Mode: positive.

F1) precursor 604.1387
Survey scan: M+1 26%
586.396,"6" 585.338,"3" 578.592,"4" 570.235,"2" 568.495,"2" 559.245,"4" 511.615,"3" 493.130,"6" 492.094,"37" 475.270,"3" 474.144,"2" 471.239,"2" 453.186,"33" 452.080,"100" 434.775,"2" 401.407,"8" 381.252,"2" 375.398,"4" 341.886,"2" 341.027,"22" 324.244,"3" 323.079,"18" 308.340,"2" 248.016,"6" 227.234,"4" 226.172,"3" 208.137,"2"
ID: Candidate ion formulas, none certain: C19H31N3O17P+, score 0.16. Elutes at 27.5 min. Collision energy 35.

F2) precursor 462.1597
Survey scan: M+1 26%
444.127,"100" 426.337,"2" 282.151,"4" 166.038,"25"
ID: No confident match or formula. Elutes at 25.5 min. Collision energy 35.

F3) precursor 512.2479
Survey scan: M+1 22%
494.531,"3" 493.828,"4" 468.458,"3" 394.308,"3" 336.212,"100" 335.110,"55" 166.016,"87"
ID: No confident match or formula. Elutes at 28.5 min. Collision energy 35.

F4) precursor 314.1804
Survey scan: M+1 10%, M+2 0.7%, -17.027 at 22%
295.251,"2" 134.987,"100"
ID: Best ion formula, uncertain: C12H28NO8+. This ion alone may not settle the call. Much of the strong signal is not assigned to this ion. Elutes at 31.0 min. Collision energy 35.

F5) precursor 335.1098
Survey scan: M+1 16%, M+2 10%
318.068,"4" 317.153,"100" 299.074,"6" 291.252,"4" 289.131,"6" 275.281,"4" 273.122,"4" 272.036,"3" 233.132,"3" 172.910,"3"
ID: Best ion formula, uncertain: C12H24KO8+. This ion alone may not settle the call. Much of the strong signal is not assigned to this ion. Elutes at 31.1 min. Collision energy 35.

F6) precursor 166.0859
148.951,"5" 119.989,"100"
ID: Best ion formula, uncertain: C9H12NO2+. A better scan would help confirm this. Much of the strong signal is not assigned to this ion. Elutes at 28.5 min. Collision energy 35.

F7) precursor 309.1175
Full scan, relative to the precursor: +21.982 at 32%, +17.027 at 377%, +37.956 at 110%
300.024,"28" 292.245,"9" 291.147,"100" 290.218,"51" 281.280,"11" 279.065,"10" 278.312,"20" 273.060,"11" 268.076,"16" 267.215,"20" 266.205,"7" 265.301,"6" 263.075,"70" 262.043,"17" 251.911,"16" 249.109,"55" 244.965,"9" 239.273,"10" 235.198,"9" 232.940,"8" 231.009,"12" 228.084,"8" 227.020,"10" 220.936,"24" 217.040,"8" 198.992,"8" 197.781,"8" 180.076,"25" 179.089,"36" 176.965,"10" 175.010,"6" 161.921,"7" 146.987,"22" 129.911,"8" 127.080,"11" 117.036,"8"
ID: Precursor loses C2H6O to 263.075, C5H7NO3 to 180.076. Elutes at 31.5 min. Collision energy 35.

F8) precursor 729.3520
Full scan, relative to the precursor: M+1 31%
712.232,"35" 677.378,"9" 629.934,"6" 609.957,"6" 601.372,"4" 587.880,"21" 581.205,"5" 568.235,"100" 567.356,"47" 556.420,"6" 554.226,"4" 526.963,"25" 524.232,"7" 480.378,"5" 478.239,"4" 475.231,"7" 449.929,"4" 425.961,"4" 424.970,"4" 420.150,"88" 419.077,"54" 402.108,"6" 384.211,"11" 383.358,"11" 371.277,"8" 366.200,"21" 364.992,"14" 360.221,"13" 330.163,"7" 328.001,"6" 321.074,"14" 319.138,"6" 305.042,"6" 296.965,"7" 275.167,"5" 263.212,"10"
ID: Candidate ion formulas, none certain: C40H52F3N2O5S+, score 0.08. Elutes at 29.6 min. Collision energy 35.

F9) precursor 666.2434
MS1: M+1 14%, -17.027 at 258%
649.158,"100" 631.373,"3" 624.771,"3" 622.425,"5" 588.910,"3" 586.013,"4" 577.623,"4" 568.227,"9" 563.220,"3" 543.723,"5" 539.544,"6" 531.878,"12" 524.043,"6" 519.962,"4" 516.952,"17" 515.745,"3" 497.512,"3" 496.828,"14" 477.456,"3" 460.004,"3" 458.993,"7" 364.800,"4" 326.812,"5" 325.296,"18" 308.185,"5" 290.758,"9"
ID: Best ion formula, uncertain: C24H44NO20+. This ion alone may not settle the call. Much of the strong signal is not assigned to this ion. Elutes at 24.8 min. Collision energy 35.

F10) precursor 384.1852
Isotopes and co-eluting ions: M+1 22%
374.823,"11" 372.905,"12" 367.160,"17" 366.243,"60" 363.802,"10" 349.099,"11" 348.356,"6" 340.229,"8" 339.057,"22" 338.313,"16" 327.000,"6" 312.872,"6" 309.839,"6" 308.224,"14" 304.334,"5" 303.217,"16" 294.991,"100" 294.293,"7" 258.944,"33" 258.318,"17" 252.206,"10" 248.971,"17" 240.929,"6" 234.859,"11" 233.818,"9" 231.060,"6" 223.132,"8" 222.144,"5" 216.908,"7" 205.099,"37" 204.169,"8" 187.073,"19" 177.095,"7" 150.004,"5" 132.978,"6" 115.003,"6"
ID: Precursor loses NH3 to 367.160. Fragments with one fitting formula: 115.003 C4H3O4+. Elutes at 31.6 min. Collision energy 35.

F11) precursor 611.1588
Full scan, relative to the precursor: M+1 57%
287.091,"100"[C16H15O5+]
ID: Composition C27H31O16+; not identified further. A better scan would help confirm this. Elutes at 32.2 min. Collision energy 35.
Ranked candidates for C27H30O16 [M+H]+: Cyanidin-3-O-sophoroside, [O-]c1cc(-c2[o+]c3cc(O)cc(O)c3cc2OC2OC(CO)C(O)C(O)C2OC2OC(CO)C(O)C(O)C2O)ccc1O, p=0.06 | Luteolin-7,3'-di-O-glucoside, O=c1cc(-c2ccc(O)c(OC3OC(CO)C(O)C(O)C3O)c2)oc2cc(OC3OC(CO)C(O)C(O)C3O)cc(O)c12, p=0.04 | not listed, p=0.90

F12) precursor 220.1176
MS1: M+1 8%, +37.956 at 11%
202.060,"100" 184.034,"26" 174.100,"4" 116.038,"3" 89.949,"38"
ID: Best ion formula, uncertain: C9H18NO5+. A better scan would help confirm this. Much of the strong signal is not assigned to this ion. Elutes at 29.7 min. Collision energy 35.

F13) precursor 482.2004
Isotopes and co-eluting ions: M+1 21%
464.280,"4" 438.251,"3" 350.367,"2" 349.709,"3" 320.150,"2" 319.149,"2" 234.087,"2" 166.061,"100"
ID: Unassigned. Elutes at 28.6 min. Collision energy 35.

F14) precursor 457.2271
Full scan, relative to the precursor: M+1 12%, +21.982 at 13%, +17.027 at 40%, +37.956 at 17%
447.501,"3" 440.276,"9" 439.194,"100"[C32H25NO+•] 438.439,"9" 421.150,"12" 413.346,"4" 411.143,"2" 409.275,"3" 370.386,"4" 367.393,"3" 325.013,"18" 294.974,"4" 294.328,"3" 289.032,"12" 286.818,"4" 281.010,"2" 244.143,"2" 228.748,"3" 163.093,"9"
ID: Best ion formula, uncertain: C32H29N2O+. Elutes at 30.2 min. Collision energy 35.

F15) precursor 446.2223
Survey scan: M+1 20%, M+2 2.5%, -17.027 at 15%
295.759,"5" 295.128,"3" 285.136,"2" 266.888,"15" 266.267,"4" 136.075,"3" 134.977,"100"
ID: Candidate ion formulas, none certain: C20H37N3O4PS+, score 0.28. Elutes at 31.1 min. Collision energy 35.

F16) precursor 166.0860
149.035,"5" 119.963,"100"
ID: Best ion formula, uncertain: C9H12NO2+. A better scan would help confirm this. Much of the strong signal is not assigned to this ion. The spectrum may be mixed. Elutes at 28.5 min. Collision energy 35.

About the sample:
Listed for the study as a whole: Petroselinum crispum, blank sample
Acquired on: LTQ-FT (Thermo Fisher Scientific)
Run details: organism: Petroselinum crispum; treatment: cultivation shelf grown; cultivar: Paramount
Data set: LC-MS analysis of parsley
Accession: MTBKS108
